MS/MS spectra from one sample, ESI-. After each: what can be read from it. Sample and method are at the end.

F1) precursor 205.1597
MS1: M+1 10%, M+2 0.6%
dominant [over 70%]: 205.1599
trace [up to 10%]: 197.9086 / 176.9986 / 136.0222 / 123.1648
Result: Ion formula probably C14H21O-. tR 236 s.

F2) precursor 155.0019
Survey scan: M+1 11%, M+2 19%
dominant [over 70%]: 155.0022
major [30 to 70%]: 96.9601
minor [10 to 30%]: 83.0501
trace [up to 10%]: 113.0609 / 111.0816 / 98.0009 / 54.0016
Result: Ion formula probably C3H7O5S-. Estimated probability 0.63. tR 260 s.
Peaks:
  m/z 96.9601 HO4S- (loss of C3H6O)
  m/z 155.0022 C3H7O5S- precursor

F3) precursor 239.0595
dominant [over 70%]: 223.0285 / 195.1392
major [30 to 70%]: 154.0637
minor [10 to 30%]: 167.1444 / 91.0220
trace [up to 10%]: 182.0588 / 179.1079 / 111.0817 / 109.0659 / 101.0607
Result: Fragments with one fitting formula: 101.0607 C5H9O2-. The spectrum may be mixed. tR 246 s.

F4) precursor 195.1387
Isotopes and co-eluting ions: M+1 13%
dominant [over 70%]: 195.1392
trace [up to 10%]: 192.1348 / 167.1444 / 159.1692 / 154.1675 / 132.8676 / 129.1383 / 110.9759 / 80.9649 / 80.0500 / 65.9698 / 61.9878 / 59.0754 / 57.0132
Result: Ion formula C12H19O2-; adduct and structure open. This scan alone may not settle the call. tR 245 s.

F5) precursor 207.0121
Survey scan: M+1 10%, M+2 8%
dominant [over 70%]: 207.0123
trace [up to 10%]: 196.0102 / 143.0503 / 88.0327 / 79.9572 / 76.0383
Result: [M-H]- of C10H8O3S; a weak lead is 2-Naphthalenesulfonic acid, O=S(=O)(O)c1ccc2ccccc2c1 or something close to it. Estimated probability 0.52. tR 252 s.
Peaks:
  m/z 88.0327 C7H4-•
  m/z 143.0503 C10H7O- (loss of O2S)
  m/z 207.0123 C10H7O3S- precursor
Chance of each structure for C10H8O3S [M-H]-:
  2-Naphthalenesulfonic acid, O=S(=O)(O)c1ccc2ccccc2c1, p=48%
  1-naphthalenesulfonate, O=S(=O)(O)c1cccc2ccccc12, p=36%
  not listed, p=16%

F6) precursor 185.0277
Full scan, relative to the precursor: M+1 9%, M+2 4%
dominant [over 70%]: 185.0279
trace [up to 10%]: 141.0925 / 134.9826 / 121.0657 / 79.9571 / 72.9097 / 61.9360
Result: Ion C8H9O3S-, likely [M-H]- of C8H10O3S; structure open. Estimated probability 0.81. tR 259 s.
Peaks:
  m/z 121.0657 C8H9O- (loss of O2S)
  m/z 185.0279 C8H9O3S- precursor
Chance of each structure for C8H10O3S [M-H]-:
  4-ethylphenylsulfonic acid, CCc1ccc(S(=O)(=O)O)cc1, p=25%
  2,4-Dimethylbenzenesulfonic acid, Cc1ccc(S(=O)(=O)O)c(C)c1, p=18%
  2,3-dimethylbenzenesulfonic acid, Cc1cccc(S(=O)(=O)O)c1C, p=14%
  not listed, p=43%

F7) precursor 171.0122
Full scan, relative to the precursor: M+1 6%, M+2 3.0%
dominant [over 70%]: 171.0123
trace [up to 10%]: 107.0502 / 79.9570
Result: Likely p-Toluenesulfonic acid, Cc1ccc(S(=O)(=O)O)cc1 (C7H8O3S, [M-H]-). Estimated probability 0.88. tR 261 s.
Peaks:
  m/z 107.0502 C7H7O- (loss of O2S)
  m/z 171.0123 C7H7O3S- precursor
Chance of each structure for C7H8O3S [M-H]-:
  p-Toluenesulfonic acid, Cc1ccc(S(=O)(=O)O)cc1, p=88%
  2-Methylbenzenesulfonic acid, Cc1ccccc1S(=O)(=O)O, p=5%
  not listed, p=7%

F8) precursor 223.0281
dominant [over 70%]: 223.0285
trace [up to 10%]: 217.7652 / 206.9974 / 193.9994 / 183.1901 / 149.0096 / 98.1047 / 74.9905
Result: Ion formula probably C7H11O6S-. This scan alone may not settle the call. Estimated probability 0.84. tR 240 s.
Peaks:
  m/z 74.9905 C2H3OS-
  m/z 149.0096 C4H5O6- (loss of C3H6S)
  m/z 206.9974 C6H7O6S- (loss of CH4)
  m/z 223.0285 C7H11O6S- precursor

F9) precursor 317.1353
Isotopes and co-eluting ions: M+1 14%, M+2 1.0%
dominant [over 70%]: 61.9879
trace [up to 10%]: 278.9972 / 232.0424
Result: Ion formula probably C13H21N2O7-. Estimated probability 0.71. tR 262 s.

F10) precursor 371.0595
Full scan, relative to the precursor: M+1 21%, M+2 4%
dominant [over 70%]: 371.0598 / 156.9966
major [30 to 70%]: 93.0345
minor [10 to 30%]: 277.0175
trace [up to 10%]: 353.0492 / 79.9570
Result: Tentatively 2-[hydroxy-bis(4-hydroxyphenyl)methyl]benzenesulfonic acid, O=S(=O)(O)c1ccccc1C(O)(c1ccc(O)cc1)c1ccc(O)cc1 (C19H16O6S, [M-H]-). Estimated probability 0.59. tR 269 s.
Peaks:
  m/z 93.0345 C6H5O-
  m/z 156.9966 C6H5O3S-
  m/z 277.0175 C13H9O5S- (loss of C6H6O)
  m/z 353.0492 C19H13O5S- (loss of H2O)
  m/z 371.0598 C19H15O6S- precursor
Chance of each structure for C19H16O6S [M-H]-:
  2-[hydroxy-bis(4-hydroxyphenyl)methyl]benzenesulfonic acid, O=S(=O)(O)c1ccccc1C(O)(c1ccc(O)cc1)c1ccc(O)cc1, p=59%
  not listed, p=41%

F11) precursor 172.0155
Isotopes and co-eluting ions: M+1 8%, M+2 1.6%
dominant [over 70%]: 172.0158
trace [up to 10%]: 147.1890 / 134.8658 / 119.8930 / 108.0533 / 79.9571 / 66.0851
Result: Ion formula C7H7O3S-; adduct and structure open. The selected precursor is its M+1 isotope peak. tR 267 s.

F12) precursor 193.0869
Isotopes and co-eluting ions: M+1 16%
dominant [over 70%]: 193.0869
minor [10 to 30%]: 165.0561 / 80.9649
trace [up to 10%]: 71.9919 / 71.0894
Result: Ion C11H13O3-, likely [M-H]- of C11H14O3; structure open. tR 255 s.

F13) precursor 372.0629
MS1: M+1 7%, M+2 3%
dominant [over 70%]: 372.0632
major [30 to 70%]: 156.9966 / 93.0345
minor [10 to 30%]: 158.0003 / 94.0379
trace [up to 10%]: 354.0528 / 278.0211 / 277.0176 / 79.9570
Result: Tentatively 2-[hydroxy-bis(4-hydroxyphenyl)methyl]benzenesulfonic acid, O=S(=O)(O)c1ccccc1C(O)(c1ccc(O)cc1)c1ccc(O)cc1 (C19H16O6S, [M-H]-). The selected precursor is its M+1 isotope peak. Estimated probability 0.54. tR 264 s.

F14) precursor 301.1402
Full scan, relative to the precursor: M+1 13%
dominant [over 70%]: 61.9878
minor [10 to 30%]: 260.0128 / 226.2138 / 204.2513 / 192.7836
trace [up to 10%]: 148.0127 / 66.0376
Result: Ion formula probably C13H21N2O6-. This scan alone may not settle the call. Estimated probability 0.69. tR 235 s.

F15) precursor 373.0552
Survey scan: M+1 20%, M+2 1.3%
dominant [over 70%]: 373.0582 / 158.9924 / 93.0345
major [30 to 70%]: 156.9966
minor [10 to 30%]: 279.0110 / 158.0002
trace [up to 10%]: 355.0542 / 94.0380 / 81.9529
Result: Ion formula probably C19H15O6S-. The selected precursor is its M+2 isotope peak. Estimated probability 0.69. tR 266 s.

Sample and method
Organism or sample type: Mus musculus
Acquired on: Thermo Exactive Plus Orbitrap
Genotype: wild type
Time: 9 h
Material: bone marrow-derived macrophages
Method: HILIC, negative mode
Treatment: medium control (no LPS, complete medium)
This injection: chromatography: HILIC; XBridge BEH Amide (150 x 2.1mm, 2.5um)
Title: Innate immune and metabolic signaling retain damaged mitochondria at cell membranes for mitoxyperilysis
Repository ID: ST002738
